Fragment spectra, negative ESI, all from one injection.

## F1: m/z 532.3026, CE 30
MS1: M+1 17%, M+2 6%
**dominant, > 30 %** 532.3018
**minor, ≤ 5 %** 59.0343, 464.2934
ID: Tentative composition C27H47ClNO7-. This ion alone may not settle the call. Retention 4.3 min.

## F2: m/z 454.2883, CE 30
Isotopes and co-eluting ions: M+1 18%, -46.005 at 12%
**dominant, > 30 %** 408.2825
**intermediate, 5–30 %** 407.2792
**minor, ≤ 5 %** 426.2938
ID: The ion is C25H41O7-. The selected precursor is its M+1 isotope peak. Retention 4.4 min.

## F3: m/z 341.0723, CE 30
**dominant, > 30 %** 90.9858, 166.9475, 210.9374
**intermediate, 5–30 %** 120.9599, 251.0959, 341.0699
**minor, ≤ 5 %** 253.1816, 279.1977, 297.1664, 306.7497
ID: Likely inorganic or metal-containing ion. Confidence 0.80. Retention 4.6 min.

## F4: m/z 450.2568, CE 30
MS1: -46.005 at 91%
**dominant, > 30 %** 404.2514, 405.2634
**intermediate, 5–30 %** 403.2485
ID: The ion is C25H37O7-. Class: Steroids and steroid derivatives. The selected precursor is its M+1 isotope peak. Confidence 0.96. Retention 4.7 min.

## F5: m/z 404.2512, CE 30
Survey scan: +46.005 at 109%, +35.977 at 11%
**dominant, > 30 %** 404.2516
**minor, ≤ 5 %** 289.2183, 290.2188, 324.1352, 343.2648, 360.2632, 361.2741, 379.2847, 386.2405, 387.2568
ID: The ion is C24H35O5-. The selected precursor is its M+1 isotope peak. Retention 4.7 min.

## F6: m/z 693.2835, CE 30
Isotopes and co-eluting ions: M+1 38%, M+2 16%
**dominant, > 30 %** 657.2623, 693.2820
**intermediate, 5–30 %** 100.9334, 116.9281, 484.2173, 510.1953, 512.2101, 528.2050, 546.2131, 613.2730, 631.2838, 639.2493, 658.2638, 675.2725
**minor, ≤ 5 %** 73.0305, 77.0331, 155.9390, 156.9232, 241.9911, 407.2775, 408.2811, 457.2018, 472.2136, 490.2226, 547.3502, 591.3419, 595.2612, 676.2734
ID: Mass differences fit H2O to 675.2725, 2 H2O to 657.2623. Retention 5.0 min.

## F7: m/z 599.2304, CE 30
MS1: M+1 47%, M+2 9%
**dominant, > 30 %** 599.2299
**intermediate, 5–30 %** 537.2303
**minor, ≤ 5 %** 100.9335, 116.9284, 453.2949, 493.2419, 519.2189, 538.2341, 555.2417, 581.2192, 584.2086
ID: Ranked ion formulas (unconfirmed): C34H36N2O6P- (76% of fragment height). Retention 5.1 min.

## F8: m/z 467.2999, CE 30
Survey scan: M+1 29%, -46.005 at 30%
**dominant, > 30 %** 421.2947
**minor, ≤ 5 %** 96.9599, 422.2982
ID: Ranked ion formulas (unconfirmed): C26H43O7- (62% of fragment height). Mass differences fit CH2O2 to 421.2947. Retention 5.1 min.

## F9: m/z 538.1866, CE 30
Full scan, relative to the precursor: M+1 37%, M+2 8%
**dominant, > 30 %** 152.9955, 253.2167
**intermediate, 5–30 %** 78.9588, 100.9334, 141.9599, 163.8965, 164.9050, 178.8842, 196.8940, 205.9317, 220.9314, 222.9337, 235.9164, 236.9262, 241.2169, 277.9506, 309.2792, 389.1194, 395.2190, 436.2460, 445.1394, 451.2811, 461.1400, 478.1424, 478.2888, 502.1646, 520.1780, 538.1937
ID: Ranked ion formulas (unconfirmed): C22H37NO10PS- (69% of fragment height). Mass differences fit 2 H2O to 502.1646. Retention 5.3 min.

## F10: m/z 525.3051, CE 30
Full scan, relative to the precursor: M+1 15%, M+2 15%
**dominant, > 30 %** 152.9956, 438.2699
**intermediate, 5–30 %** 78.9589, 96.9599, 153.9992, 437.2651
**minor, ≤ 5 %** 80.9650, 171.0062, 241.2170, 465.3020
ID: Tentative composition C28H45O9-. This ion alone may not settle the call. Much of the strong signal is not assigned to this ion. Retention 5.4 min.

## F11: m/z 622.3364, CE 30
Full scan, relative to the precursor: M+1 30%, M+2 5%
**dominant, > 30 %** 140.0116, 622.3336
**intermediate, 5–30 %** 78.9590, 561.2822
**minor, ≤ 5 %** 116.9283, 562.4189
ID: Unassigned. Retention 5.5 min.

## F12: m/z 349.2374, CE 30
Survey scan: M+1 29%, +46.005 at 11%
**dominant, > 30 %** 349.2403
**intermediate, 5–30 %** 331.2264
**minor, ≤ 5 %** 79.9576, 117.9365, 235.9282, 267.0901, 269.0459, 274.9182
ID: Ranked ion formulas (unconfirmed): C21H33O4- (40% of fragment height). If right, neutral C21H34O4, [M-H]-. Mass differences fit H2O to 331.2264. Retention 5.6 min.

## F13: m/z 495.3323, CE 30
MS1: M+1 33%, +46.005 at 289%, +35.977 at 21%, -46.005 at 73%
**dominant, > 30 %** 449.3264 [C27H45O5- loss of CH2O2]
**intermediate, 5–30 %** 78.9590, 96.9599, 140.0119 [C6H4O4-•], 152.9953, 434.3120, 437.2659
**minor, ≤ 5 %** 55.0415, 100.9251, 100.9332, 116.9285, 144.8417, 251.0987, 255.2849, 273.1695, 433.3109, 450.3283, 459.1299, 460.0882, 477.3230
ID: The ion is C28H47O7-. Class: Steroids and steroid derivatives. This scan alone may not settle the call. Confidence 0.95. Retention 5.6 min.

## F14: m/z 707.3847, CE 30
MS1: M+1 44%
**dominant, > 30 %** 101.0242 [C4H5O3-], 113.0242 [C5H5O3-], 161.0452 [C6H9O5-]
**intermediate, 5–30 %** 85.0295 [C4H5O2-], 89.0244 [C3H5O3-], 116.9283, 133.0509 [C5H9O4-], 221.0673, 235.0819 [C9H15O7-], 241.2174 [C15H29O2-], 249.0619 [C9H13O8-], 255.2328 [C16H31O2-], 263.2379 [C18H31O-], 499.3265 [C27H47O8-]
**minor, ≤ 5 %** 83.0137 [C4H3O2-], 97.0295 [C5H5O2-], 99.0080, 111.8621, 119.0353 [C4H7O4-], 131.0352 [C5H7O4-], 143.0344 [C6H7O4-], 152.9966, 323.0978
ID: Ion C34H59O15-, likely [M-H]- of C34H60O15; structure open. Confidence 0.75. Retention 5.6 min.

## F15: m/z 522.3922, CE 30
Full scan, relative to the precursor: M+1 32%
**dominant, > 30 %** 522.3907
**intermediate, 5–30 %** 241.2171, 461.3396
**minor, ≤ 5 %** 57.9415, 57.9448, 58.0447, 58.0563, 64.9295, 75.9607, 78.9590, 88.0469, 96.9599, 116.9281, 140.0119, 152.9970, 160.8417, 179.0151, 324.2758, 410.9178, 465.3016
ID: Tentative composition C27H57NO6P-. Retention 5.7 min.

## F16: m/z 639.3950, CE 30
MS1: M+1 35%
**dominant, > 30 %** 91.0400 [C3H7O3-], 101.0243 [C4H5O3-], 113.0240 [C5H5O3-], 116.9284, 117.9284, 161.0455 [C6H9O5-]
**intermediate, 5–30 %** 71.0139 [C3H3O2-], 73.0296 [C3H5O2-], 78.9593, 85.0296 [C4H5O2-], 89.0245 [C3H5O3-], 100.9334, 131.0353 [C5H7O4-], 144.9234, 154.0278 [C7H6O4-•], 235.0824 [C9H15O7-], 297.2430 [C18H33O3-], 367.2562, 397.2719, 431.3367 [C24H47O6-], 593.3889 [C30H57O11- loss of CH2O2]
**minor, ≤ 5 %** 133.0500, 215.0342, 303.8031
ID: The ion is C31H59O13-. Confidence 0.99. Retention 5.8 min.

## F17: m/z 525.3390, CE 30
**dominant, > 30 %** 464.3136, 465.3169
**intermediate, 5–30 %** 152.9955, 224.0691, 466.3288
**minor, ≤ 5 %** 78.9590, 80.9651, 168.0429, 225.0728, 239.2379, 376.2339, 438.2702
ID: The ion is C25H51NO8P-. The selected precursor is its M+1 isotope peak. Retention 5.8 min.

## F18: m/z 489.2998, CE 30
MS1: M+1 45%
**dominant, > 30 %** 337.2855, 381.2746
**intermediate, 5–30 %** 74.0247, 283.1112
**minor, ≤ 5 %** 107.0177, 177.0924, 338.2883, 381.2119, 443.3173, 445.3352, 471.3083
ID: Ranked ion formulas (unconfirmed): C24H45N2O6S- (58% of fragment height). Retention 5.8 min.

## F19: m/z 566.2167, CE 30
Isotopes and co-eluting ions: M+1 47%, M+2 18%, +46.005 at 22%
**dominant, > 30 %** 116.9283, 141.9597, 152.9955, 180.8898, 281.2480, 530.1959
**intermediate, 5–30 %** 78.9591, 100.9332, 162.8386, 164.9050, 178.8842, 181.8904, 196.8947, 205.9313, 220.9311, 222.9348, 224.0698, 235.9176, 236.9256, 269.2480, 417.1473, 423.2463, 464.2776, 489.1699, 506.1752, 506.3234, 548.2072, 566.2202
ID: Mass differences fit H2O to 548.2072, 2 H2O to 530.1959. Retention 5.9 min.

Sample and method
Species: Mus musculus
MS platform: Thermo Orbitrap Exploris 120
Study design: Young mice were gavaged with sodium fluoride at low or high dose or with saline for 8 weeks to test how fluoride affects the intestinal barrier and gut microbiota. Ileal contents were profiled by untargeted metabolomics to link metabolite changes to barrier and cytoskeleton effects.
Strain: C57BL/6J
Treatment: sodium fluoride (gavage)
Extract: 80% methanol-water
Material: ileal contents
Dose: 12 mg/kg
Time: 8 weeks
Study: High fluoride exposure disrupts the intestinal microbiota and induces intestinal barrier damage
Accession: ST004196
